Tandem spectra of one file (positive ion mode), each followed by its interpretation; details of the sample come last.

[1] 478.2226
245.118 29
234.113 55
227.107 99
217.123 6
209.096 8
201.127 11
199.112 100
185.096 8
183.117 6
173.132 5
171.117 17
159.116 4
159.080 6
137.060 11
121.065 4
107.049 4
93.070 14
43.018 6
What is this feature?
Tentative composition C28H32NO6+. Estimated probability 0.72. Retention time: 6.1 min.
Peak assignments: 43.018: C2H3O+; 93.070: C7H9+; 107.049: C7H7O+; 121.065: C8H9O+; 137.060: C8H9O2+; 159.080: C11H11O+; 159.116: C12H15+; 171.117: C13H15+; 173.132: C13H17+; 183.117: C14H15+; 185.096: C13H13O+; 199.112: C14H15O+; 201.127: C14H17O+; 209.096: C15H13O+; 217.123: C14H17O2+; 227.107: C15H15O2+; 234.113: C13H16NO3+; 245.118: C15H17O3+

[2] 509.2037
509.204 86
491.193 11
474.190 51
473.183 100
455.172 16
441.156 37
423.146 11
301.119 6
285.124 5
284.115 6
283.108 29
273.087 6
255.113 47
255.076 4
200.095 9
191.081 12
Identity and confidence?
C26H29N4O7+; most likely C26H28N4O7 as [M+H]+. No structure assigned. Estimated probability 0.85. Retention time: 6.1 min.
Candidates for C26H28N4O7 [M+H]+, with the chance of each: COC(=O)C(CC1(O)c2ccccc2N2C(=O)C(C)(C)N(O)C21)n1c(C(C)O)nc2ccccc2c1=O (in silico): 16%; not listed: 84%
Peak assignments: 191.081: C10H11N2O2+; 255.113: C15H15N2O2+; 273.087: C14H13N2O4+; 283.108: C16H15N2O3+; 285.124: C16H17N2O3+; 301.119: C16H17N2O4+; 423.146: C25H19N4O3+; 441.156: C25H21N4O4+; 455.172: C26H23N4O4+; 473.183: C26H25N4O5+; 474.190: C26H26N4O5+•; 491.193: C26H27N4O6+; 509.204: C26H29N4O7+ precursor

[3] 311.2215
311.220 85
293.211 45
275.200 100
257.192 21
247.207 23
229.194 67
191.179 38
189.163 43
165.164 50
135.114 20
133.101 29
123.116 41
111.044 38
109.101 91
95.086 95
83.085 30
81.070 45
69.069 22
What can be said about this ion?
Precursor loses H2O to 293.211, 2 H2O to 275.200, C6H10O4 to 165.164. Formula candidates: C18H31O4+ 0.91. Under C18H31O4+: fragments: 293.211 C18H29O3+, 275.200 C18H27O2+, 229.194 C17H25+, 191.179 C14H23+, 189.163 C14H21+, 165.164 C12H21+, 133.101 C10H13+, 123.116 C9H15+, 111.044 C6H7O2+, 109.101 C8H13+, 95.086 C7H11+, 83.085 C6H11+, 81.070 C6H9+. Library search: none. Retention time: 6.1 min.

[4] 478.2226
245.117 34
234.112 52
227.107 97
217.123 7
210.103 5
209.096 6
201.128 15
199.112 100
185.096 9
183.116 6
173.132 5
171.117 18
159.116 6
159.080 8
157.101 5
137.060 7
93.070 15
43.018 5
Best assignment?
C28H32NO6+; most likely C28H31NO6 as [M+H]+. No structure assigned. Estimated probability 0.78. Retention time: 6.1 min.
Peak assignments: 43.018: C2H3O+; 93.070: C7H9+; 137.060: C8H9O2+; 157.101: C12H13+; 159.080: C11H11O+; 159.116: C12H15+; 171.117: C13H15+; 173.132: C13H17+; 183.116: C14H15+; 185.096: C13H13O+; 199.112: C14H15O+; 201.128: C14H17O+; 209.096: C15H13O+; 217.123: C14H17O2+; 227.107: C15H15O2+; 234.112: C13H16NO3+; 245.117: C15H17O3+

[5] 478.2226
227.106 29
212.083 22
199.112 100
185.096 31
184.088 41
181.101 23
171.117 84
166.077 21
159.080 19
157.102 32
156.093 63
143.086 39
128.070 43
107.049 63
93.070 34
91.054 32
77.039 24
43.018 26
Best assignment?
Tentative composition C28H32NO6+. A better scan would help confirm this. Estimated probability 0.71. Retention time: 6.1 min.
Peak assignments: 43.018: C2H3O+; 77.039: C6H5+; 91.054: C7H7+; 93.070: C7H9+; 107.049: C7H7O+; 128.070: C6H10NO2+; 143.086: C11H11+; 156.093: C12H12+•; 157.102: C12H13+; 159.080: C11H11O+; 166.077: C13H10+•; 171.117: C13H15+; 181.101: C14H13+; 184.088: C13H12O+•; 185.096: C13H13O+; 199.112: C14H15O+; 212.083: C14H12O2+•; 227.106: C15H15O2+

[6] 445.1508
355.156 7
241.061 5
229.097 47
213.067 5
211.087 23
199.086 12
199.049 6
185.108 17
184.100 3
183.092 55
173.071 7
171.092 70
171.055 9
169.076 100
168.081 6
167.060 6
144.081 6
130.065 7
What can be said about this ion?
C24H21N4O5+; most likely C24H20N4O5 as [M+H]+. No structure assigned. Estimated probability 0.79. Retention time: 6.1 min.
Candidates for C24H20N4O5 [M+H]+, with the chance of each: CC(=O)N1C(C)C(=O)N2c3ccccc3C3(CC(n4cnc5ccccc5c4=O)C(=O)O3)C21: 10%; CC(=O)c1nc2ccccc2c(=O)n1C1CC2(OC1=O)c1ccccc1N1C(=O)C(C)NC12 (in silico): 7%; not listed: 83%
Peak assignments: 130.065: C9H8N+; 144.081: C10H10N+; 167.060: C11H7N2+; 168.081: C12H10N+; 169.076: C11H9N2+; 171.055: C10H7N2O+; 171.092: C11H11N2+; 173.071: C10H9N2O+; 183.092: C12H11N2+; 185.108: C12H13N2+; 199.086: C12H11N2O+; 211.087: C13H11N2O+; 229.097: C13H13N2O2+; 241.061: C13H9N2O3+; 355.156: C22H19N4O+

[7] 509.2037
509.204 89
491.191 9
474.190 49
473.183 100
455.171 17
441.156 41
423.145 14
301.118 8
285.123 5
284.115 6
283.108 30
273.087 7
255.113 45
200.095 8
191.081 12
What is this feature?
C26H29N4O7+; most likely C26H28N4O7 as [M+H]+. No structure assigned. Estimated probability 0.85. Retention time: 6.1 min.
Candidates for C26H28N4O7 [M+H]+, with the chance of each: COC(=O)C(CC1(O)c2ccccc2N2C(=O)C(C)(C)N(O)C21)n1c(C(C)O)nc2ccccc2c1=O (in silico): 16%; not listed: 84%
Peak assignments: 191.081: C10H11N2O2+; 255.113: C15H15N2O2+; 273.087: C14H13N2O4+; 283.108: C16H15N2O3+; 285.123: C16H17N2O3+; 301.118: C16H17N2O4+; 441.156: C25H21N4O4+; 455.171: C26H23N4O4+; 473.183: C26H25N4O5+; 474.190: C26H26N4O5+•; 491.191: C26H27N4O6+; 509.204: C26H29N4O7+ precursor

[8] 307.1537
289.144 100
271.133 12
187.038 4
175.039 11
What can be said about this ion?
C17H23O5+; most likely C17H22O5 as [M+H]+. No structure assigned. Retention time: 6.1 min.

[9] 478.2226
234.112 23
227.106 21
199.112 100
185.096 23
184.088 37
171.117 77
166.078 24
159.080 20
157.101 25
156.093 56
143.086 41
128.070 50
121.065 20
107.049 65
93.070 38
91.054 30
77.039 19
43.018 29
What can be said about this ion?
Tentative composition C28H32NO6+. A better scan would help confirm this. Estimated probability 0.71. Retention time: 6.1 min.
Peak assignments: 43.018: C2H3O+; 77.039: C6H5+; 91.054: C7H7+; 93.070: C7H9+; 107.049: C7H7O+; 121.065: C8H9O+; 128.070: C6H10NO2+; 143.086: C11H11+; 156.093: C12H12+•; 157.101: C12H13+; 159.080: C11H11O+; 166.078: C13H10+•; 171.117: C13H15+; 184.088: C13H12O+•; 185.096: C13H13O+; 199.112: C14H15O+; 227.106: C15H15O2+; 234.112: C13H16NO3+

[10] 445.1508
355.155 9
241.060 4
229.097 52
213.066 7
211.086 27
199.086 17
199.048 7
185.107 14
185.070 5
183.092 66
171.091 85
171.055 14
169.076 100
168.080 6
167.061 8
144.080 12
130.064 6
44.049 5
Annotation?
C24H21N4O5+; most likely C24H20N4O5 as [M+H]+. No structure assigned. Estimated probability 0.79. Retention time: 6.1 min.
Candidates for C24H20N4O5 [M+H]+, with the chance of each: CC(=O)N1C(C)C(=O)N2c3ccccc3C3(CC(n4cnc5ccccc5c4=O)C(=O)O3)C21: 10%; CC(=O)c1nc2ccccc2c(=O)n1C1CC2(OC1=O)c1ccccc1N1C(=O)C(C)NC12 (in silico): 7%; not listed: 83%
Peak assignments: 44.049: C2H6N+; 130.064: C9H8N+; 144.080: C10H10N+; 167.061: C11H7N2+; 168.080: C12H10N+; 169.076: C11H9N2+; 171.055: C10H7N2O+; 171.091: C11H11N2+; 183.092: C12H11N2+; 185.070: C11H9N2O+; 185.107: C12H13N2+; 199.086: C12H11N2O+; 211.086: C13H11N2O+; 213.066: C12H9N2O2+; 229.097: C13H13N2O2+; 241.060: C13H9N2O3+; 355.155: C22H19N4O+

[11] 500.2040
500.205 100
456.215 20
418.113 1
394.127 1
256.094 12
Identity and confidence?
Tentative composition C28H31NNaO6+. Estimated probability 0.77. Retention time: 6.1 min.
Peak assignments: 256.094: C13H15NNaO3+; 456.215: C27H31NNaO4+; 500.205: C28H31NNaO6+ precursor

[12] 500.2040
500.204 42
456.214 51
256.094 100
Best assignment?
Tentative composition C28H31NNaO6+. Another ion of the same compound would help confirm this. Estimated probability 0.71. Retention time: 6.1 min.
Peak assignments: 256.094: C13H15NNaO3+; 456.214: C27H31NNaO4+; 500.204: C28H31NNaO6+ precursor

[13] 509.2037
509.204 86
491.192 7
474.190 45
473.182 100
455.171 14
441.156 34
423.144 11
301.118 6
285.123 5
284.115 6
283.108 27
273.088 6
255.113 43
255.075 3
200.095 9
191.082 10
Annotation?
C26H29N4O7+; most likely C26H28N4O7 as [M+H]+. No structure assigned. Estimated probability 0.85. Retention time: 6.2 min.
Candidates for C26H28N4O7 [M+H]+, with the chance of each: COC(=O)C(CC1(O)c2ccccc2N2C(=O)C(C)(C)N(O)C21)n1c(C(C)O)nc2ccccc2c1=O (in silico): 16%; not listed: 84%
Peak assignments: 191.082: C10H11N2O2+; 255.113: C15H15N2O2+; 273.088: C14H13N2O4+; 283.108: C16H15N2O3+; 285.123: C16H17N2O3+; 301.118: C16H17N2O4+; 441.156: C25H21N4O4+; 455.171: C26H23N4O4+; 473.182: C26H25N4O5+; 474.190: C26H26N4O5+•; 491.192: C26H27N4O6+; 509.204: C26H29N4O7+ precursor

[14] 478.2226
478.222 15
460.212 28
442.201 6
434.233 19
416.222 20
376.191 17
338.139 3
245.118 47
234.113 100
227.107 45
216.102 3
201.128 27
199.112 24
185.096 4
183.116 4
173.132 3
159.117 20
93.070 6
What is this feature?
C28H32NO6+; most likely C28H31NO6 as [M+H]+. No structure assigned. Estimated probability 0.79. Retention time: 6.2 min.
Peak assignments: 93.070: C7H9+; 159.117: C12H15+; 183.116: C14H15+; 199.112: C14H15O+; 201.128: C14H17O+; 227.107: C15H15O2+; 234.113: C13H16NO3+; 245.118: C15H17O3+; 376.191: C24H26NO3+; 416.222: C27H30NO3+; 434.233: C27H32NO4+; 442.201: C28H28NO4+; 460.212: C28H30NO5+; 478.222: C28H32NO6+ precursor

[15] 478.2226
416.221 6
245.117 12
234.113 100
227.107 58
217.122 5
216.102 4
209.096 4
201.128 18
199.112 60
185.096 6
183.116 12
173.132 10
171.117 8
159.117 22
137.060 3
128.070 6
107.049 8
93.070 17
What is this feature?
C28H32NO6+; most likely C28H31NO6 as [M+H]+. No structure assigned. Estimated probability 0.77. Retention time: 6.2 min.
Peak assignments: 93.070: C7H9+; 107.049: C7H7O+; 128.070: C6H10NO2+; 159.117: C12H15+; 171.117: C13H15+; 173.132: C13H17+; 183.116: C14H15+; 185.096: C13H13O+; 199.112: C14H15O+; 201.128: C14H17O+; 216.102: C13H14NO2+; 217.122: C14H17O2+; 227.107: C15H15O2+; 234.113: C13H16NO3+; 245.117: C15H17O3+; 416.221: C27H30NO3+

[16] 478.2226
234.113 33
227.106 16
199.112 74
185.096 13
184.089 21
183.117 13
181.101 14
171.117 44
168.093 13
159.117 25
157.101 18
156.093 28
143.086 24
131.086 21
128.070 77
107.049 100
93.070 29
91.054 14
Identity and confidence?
Tentative composition C28H32NO6+. A better scan would help confirm this. Estimated probability 0.71. Retention time: 6.2 min.
Peak assignments: 91.054: C7H7+; 93.070: C7H9+; 107.049: C7H7O+; 128.070: C6H10NO2+; 131.086: C10H11+; 143.086: C11H11+; 156.093: C12H12+•; 157.101: C12H13+; 159.117: C12H15+; 168.093: C13H12+•; 171.117: C13H15+; 181.101: C14H13+; 183.117: C14H15+; 184.089: C13H12O+•; 185.096: C13H13O+; 199.112: C14H15O+; 227.106: C15H15O2+; 234.113: C13H16NO3+

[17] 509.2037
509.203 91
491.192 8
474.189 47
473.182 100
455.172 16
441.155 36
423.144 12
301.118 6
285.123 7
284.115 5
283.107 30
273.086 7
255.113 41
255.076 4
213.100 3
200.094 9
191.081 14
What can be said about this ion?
C26H29N4O7+; most likely C26H28N4O7 as [M+H]+. No structure assigned. Estimated probability 0.85. Retention time: 6.2 min.
Candidates for C26H28N4O7 [M+H]+, with the chance of each: COC(=O)C(CC1(O)c2ccccc2N2C(=O)C(C)(C)N(O)C21)n1c(C(C)O)nc2ccccc2c1=O (in silico): 16%; not listed: 84%
Peak assignments: 191.081: C10H11N2O2+; 255.076: C14H11N2O3+; 255.113: C15H15N2O2+; 273.086: C14H13N2O4+; 283.107: C16H15N2O3+; 285.123: C16H17N2O3+; 301.118: C16H17N2O4+; 441.155: C25H21N4O4+; 455.172: C26H23N4O4+; 473.182: C26H25N4O5+; 474.189: C26H26N4O5+•; 491.192: C26H27N4O6+; 509.203: C26H29N4O7+ precursor

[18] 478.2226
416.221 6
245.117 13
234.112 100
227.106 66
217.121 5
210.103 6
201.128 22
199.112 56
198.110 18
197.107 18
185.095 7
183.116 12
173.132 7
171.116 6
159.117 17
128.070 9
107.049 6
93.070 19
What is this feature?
Tentative composition C28H32NO6+. Estimated probability 0.72. Retention time: 6.2 min.
Peak assignments: 93.070: C7H9+; 107.049: C7H7O+; 128.070: C6H10NO2+; 159.117: C12H15+; 171.116: C13H15+; 173.132: C13H17+; 183.116: C14H15+; 185.095: C13H13O+; 199.112: C14H15O+; 201.128: C14H17O+; 227.106: C15H15O2+; 234.112: C13H16NO3+; 245.117: C15H17O3+; 416.221: C27H30NO3+

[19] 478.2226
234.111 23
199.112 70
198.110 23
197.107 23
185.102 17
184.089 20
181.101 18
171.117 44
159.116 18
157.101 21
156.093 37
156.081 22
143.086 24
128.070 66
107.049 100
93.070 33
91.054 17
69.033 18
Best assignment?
Tentative composition C28H32NO6+. A better scan would help confirm this. Estimated probability 0.71. Retention time: 6.2 min.
Peak assignments: 69.033: C4H5O+; 91.054: C7H7+; 93.070: C7H9+; 107.049: C7H7O+; 128.070: C6H10NO2+; 143.086: C11H11+; 156.081: C11H10N+; 156.093: C12H12+•; 157.101: C12H13+; 159.116: C12H15+; 171.117: C13H15+; 181.101: C14H13+; 184.089: C13H12O+•; 199.112: C14H15O+

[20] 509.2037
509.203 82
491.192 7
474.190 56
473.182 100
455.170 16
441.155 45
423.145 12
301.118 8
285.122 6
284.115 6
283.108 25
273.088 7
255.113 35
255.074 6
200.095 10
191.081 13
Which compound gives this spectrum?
C26H29N4O7+; most likely C26H28N4O7 as [M+H]+. No structure assigned. Estimated probability 0.85. Retention time: 6.2 min.
Candidates for C26H28N4O7 [M+H]+, with the chance of each: COC(=O)C(CC1(O)c2ccccc2N2C(=O)C(C)(C)N(O)C21)n1c(C(C)O)nc2ccccc2c1=O (in silico): 16%; not listed: 84%
Peak assignments: 191.081: C10H11N2O2+; 200.095: C12H12N2O+•; 255.113: C15H15N2O2+; 283.108: C16H15N2O3+; 285.122: C16H17N2O3+; 301.118: C16H17N2O4+; 423.145: C25H19N4O3+; 441.155: C25H21N4O4+; 455.170: C26H23N4O4+; 473.182: C26H25N4O5+; 474.190: C26H26N4O5+•; 491.192: C26H27N4O6+; 509.203: C26H29N4O7+ precursor

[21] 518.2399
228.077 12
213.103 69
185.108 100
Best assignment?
Tentatively Fiscalin F, COC1(C(C)C)NC(=O)C(CC2(O)c3ccccc3N3C(=O)C(C)(C)NC32)n2c1nc1ccccc1c2=O (C28H31N5O5, [M+H]+). Estimated probability 0.61. Retention time: 6.2 min.
Candidates for C28H31N5O5 [M+H]+, with the chance of each: Fiscalin F, COC1(C(C)C)NC(=O)C(CC2(O)c3ccccc3N3C(=O)C(C)(C)NC32)n2c1nc1ccccc1c2=O: 61%; not listed: 39%
Peak assignments: 185.108: C12H13N2+; 213.103: C13H13N2O+; 228.077: C12H10N3O2+

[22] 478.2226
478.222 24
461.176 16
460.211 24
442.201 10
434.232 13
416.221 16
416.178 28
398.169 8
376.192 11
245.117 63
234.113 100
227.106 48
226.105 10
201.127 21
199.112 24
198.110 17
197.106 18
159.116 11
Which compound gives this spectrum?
C28H32NO6+; most likely C28H31NO6 as [M+H]+. No structure assigned. Estimated probability 0.77. Retention time: 6.2 min.
Peak assignments: 159.116: C12H15+; 199.112: C14H15O+; 201.127: C14H17O+; 227.106: C15H15O2+; 234.113: C13H16NO3+; 245.117: C15H17O3+; 376.192: C24H26NO3+; 416.221: C27H30NO3+; 434.232: C27H32NO4+; 442.201: C28H28NO4+; 460.211: C28H30NO5+; 478.222: C28H32NO6+ precursor

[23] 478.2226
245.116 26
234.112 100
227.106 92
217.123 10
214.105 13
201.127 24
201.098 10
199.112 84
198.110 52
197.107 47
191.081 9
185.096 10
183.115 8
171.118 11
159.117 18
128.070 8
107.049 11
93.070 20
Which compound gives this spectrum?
Tentative composition C28H32NO6+. Estimated probability 0.72. Retention time: 6.2 min.
Peak assignments: 93.070: C7H9+; 107.049: C7H7O+; 128.070: C6H10NO2+; 159.117: C12H15+; 171.118: C13H15+; 185.096: C13H13O+; 199.112: C14H15O+; 201.127: C14H17O+; 227.106: C15H15O2+; 234.112: C13H16NO3+; 245.116: C15H17O3+

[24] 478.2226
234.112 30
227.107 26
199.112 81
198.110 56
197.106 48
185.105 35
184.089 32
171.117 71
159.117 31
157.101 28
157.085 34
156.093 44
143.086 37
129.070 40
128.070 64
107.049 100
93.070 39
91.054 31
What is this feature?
Tentative composition C28H32NO6+. A better scan would help confirm this. Estimated probability 0.71. Retention time: 6.2 min.
Peak assignments: 91.054: C7H7+; 93.070: C7H9+; 107.049: C7H7O+; 128.070: C6H10NO2+; 129.070: C10H9+; 143.086: C11H11+; 156.093: C12H12+•; 157.101: C12H13+; 159.117: C12H15+; 171.117: C13H15+; 184.089: C13H12O+•; 199.112: C14H15O+; 227.107: C15H15O2+; 234.112: C13H16NO3+

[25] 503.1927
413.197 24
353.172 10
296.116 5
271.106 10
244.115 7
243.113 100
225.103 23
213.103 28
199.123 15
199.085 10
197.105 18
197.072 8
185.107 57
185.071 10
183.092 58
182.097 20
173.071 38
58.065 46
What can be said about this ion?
C27H27N4O6+; most likely C27H26N4O6 as [M+H]+. No structure assigned. Estimated probability 0.83. Retention time: 6.2 min.
Peak assignments: 58.065: C3H8N+; 173.071: C10H9N2O+; 182.097: C13H12N+; 183.092: C12H11N2+; 185.071: C11H9N2O+; 185.107: C12H13N2+; 197.105: C10H15NO3+•; 199.085: C9H13NO4+•; 199.123: C13H15N2+; 213.103: C13H13N2O+; 225.103: C14H13N2O+; 243.113: C14H15N2O2+; 353.172: C20H23N3O3+•; 413.197: C25H25N4O2+

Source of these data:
Species: Penicillium atrosanguineum
Acquired on: 6545 Q-TOF LC/MS
Study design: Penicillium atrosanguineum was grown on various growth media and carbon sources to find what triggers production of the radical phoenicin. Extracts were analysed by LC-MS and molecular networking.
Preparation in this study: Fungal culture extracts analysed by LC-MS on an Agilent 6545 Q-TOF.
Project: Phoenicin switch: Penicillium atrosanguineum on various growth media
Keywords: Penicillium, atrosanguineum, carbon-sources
